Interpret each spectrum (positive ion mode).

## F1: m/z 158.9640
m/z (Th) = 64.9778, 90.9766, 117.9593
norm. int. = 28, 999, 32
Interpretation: Reads as inorganic or metal-containing ion. (p = 0.80). Eluted at 5.9 min.

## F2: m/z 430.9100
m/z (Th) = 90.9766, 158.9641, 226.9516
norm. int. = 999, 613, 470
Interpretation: Reads as inorganic or metal-containing ion. (p = 0.80). Eluted at 5.9 min.

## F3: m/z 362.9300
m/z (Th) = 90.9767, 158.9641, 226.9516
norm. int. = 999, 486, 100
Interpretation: Probably not a sample metabolite as such: salt cluster ion, C2H9O10SNa6+. (p = 0.97). Eluted at 5.9 min.

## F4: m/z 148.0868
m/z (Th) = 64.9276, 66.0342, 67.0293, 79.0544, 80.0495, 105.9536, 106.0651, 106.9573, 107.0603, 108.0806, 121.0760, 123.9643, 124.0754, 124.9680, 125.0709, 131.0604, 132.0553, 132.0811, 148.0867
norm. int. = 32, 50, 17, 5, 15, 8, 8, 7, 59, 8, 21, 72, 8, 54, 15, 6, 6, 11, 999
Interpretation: The ion is C8H10N3+. Eluted at 5.9 min.

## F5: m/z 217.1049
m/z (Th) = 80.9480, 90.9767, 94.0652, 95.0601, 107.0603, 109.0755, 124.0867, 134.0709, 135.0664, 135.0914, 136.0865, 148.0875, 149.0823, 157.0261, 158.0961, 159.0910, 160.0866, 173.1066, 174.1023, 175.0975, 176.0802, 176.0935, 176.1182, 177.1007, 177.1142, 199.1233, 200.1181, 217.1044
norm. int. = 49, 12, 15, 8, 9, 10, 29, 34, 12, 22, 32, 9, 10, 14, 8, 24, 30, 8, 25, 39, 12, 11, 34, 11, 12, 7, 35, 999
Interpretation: Reads as inorganic or metal-containing ion. A better scan would help confirm this. (p = 0.78). Eluted at 5.9 min.

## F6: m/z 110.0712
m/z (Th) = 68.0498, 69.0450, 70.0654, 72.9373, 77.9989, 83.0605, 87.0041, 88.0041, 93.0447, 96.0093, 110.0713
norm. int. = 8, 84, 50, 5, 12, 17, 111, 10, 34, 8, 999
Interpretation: The ion is C5H8N3+. (p = 1.00). Eluted at 5.9 min.
Peak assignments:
m/z 68.0498 C4H6N+ (loss of CH2N2)
m/z 69.0450 C3H5N2+ (loss of C2H3N)
m/z 70.0654 C4H8N+ (loss of CN2)
m/z 83.0605 C4H7N2+ (loss of HCN)
m/z 93.0447 C5H5N2+ (loss of NH3)
m/z 110.0713 C5H8N3+ (precursor)

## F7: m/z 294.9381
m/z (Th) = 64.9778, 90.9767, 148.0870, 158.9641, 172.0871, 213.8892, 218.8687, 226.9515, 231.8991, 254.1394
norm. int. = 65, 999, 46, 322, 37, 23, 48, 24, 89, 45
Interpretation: Reads as inorganic or metal-containing ion. (p = 0.80). Eluted at 5.9 min.

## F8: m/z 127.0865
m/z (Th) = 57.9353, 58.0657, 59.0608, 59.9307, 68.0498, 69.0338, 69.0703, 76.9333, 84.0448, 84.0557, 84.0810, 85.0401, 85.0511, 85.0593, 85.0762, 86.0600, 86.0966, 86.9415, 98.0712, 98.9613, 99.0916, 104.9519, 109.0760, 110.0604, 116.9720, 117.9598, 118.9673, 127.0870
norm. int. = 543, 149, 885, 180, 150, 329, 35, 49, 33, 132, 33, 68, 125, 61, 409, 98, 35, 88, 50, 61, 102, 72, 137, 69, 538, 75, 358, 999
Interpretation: Likely formula C6H10N2O ([M+H]+, ion C6H11N2O+). (p = 0.89). Eluted at 5.9 min.
Peak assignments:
m/z 58.0657 C3H8N+ (loss of C3H3NO)
m/z 59.0608 C2H7N2+ (loss of C4H4O)
m/z 68.0498 C4H6N+ (loss of C2H5NO)
m/z 69.0338 C4H5O+ (loss of C2H6N2)
m/z 85.0401 C3H5N2O+ (loss of C3H6)
m/z 85.0762 C4H9N2+ (loss of C2H2O)
m/z 86.0600 C4H8NO+ (loss of C2H3N)
m/z 99.0916 C5H11N2+ (loss of CO)
m/z 109.0760 C6H9N2+ (loss of H2O)
m/z 110.0604 C6H8NO+ (loss of NH3)
m/z 127.0870 C6H11N2O+ (precursor)
Candidates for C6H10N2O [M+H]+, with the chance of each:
2,4-dimethyl-4,5-dihydro-1H-pyrimidin-6-one, CC1=NC(C)CC(=O)N1, p=0.45
2-methyl-1,4,5,6-tetrahydro-1,3-diazepin-7-one, CC1=NCCCC(=O)N1, p=0.06
not listed, p=0.49

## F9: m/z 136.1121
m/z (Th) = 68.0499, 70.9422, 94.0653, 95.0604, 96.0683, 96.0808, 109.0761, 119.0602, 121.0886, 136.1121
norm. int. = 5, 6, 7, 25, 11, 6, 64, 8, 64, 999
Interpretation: The ion is C9H14N+. Eluted at 5.9 min.

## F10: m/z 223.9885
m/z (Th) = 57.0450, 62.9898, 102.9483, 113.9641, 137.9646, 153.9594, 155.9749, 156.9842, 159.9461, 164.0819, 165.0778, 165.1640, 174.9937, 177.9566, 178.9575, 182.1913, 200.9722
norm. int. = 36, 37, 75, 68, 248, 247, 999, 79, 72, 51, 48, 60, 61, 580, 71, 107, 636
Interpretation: Reads as inorganic or metal-containing ion. (p = 0.80). Eluted at 5.9 min.

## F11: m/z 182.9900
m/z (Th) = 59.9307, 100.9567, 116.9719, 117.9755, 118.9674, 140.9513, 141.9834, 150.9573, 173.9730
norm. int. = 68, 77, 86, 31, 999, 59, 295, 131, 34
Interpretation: Reads as inorganic or metal-containing ion. (p = 0.80). Eluted at 5.9 min.

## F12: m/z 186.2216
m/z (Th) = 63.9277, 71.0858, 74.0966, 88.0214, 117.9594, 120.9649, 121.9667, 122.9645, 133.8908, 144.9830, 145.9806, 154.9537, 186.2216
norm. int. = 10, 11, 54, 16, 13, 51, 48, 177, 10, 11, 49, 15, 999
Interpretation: Ion formula probably C12H28N+. Eluted at 5.9 min.

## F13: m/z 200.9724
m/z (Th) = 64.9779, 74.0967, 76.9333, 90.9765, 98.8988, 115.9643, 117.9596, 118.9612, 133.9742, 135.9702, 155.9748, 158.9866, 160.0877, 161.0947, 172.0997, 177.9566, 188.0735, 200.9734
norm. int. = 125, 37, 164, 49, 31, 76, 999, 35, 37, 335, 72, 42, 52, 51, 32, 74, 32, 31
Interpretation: Reads as inorganic or metal-containing ion. (p = 0.80). Eluted at 5.9 min.

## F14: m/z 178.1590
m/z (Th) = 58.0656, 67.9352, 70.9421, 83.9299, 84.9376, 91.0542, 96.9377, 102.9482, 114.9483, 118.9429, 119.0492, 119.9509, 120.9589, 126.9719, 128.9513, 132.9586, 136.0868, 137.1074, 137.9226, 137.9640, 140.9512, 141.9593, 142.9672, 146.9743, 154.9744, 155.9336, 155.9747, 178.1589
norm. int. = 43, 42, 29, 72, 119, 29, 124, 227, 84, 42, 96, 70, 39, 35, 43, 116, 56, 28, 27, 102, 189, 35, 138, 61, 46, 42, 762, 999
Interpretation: The ion is C12H20N+. A better scan would help confirm this. Much of the strong signal is not assigned to this ion. Eluted at 5.9 min.

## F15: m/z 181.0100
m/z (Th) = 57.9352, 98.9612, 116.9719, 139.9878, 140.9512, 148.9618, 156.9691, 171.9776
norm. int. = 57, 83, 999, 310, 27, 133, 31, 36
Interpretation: Reads as inorganic or metal-containing ion. (p = 0.80). Eluted at 5.9 min.

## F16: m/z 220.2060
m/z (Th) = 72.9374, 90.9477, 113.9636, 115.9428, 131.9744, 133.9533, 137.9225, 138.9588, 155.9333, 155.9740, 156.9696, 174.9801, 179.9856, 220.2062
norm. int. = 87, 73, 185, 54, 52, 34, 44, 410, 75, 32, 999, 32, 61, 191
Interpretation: Reads as inorganic or metal-containing ion. (p = 0.80). Eluted at 5.9 min.

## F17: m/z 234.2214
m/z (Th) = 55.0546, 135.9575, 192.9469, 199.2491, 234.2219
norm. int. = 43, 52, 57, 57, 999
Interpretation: Ion formula probably C16H28N+. Eluted at 5.9 min.

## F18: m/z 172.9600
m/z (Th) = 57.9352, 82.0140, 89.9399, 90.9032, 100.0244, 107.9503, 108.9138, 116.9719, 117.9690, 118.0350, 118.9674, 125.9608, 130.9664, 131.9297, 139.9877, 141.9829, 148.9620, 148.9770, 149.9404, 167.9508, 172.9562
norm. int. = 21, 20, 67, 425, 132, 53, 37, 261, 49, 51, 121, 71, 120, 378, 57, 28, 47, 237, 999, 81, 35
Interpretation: Reads as inorganic or metal-containing ion. (p = 0.80). Eluted at 6.0 min.

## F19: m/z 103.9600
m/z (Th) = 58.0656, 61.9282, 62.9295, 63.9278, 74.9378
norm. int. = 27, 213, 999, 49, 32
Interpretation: Reads as inorganic or metal-containing ion. (p = 0.80). Eluted at 6.0 min.

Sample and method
Mass spectrometer: Q Exactive
Run type: blank
Method: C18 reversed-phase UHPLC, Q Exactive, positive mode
Data set: SEED - Rat Cecum
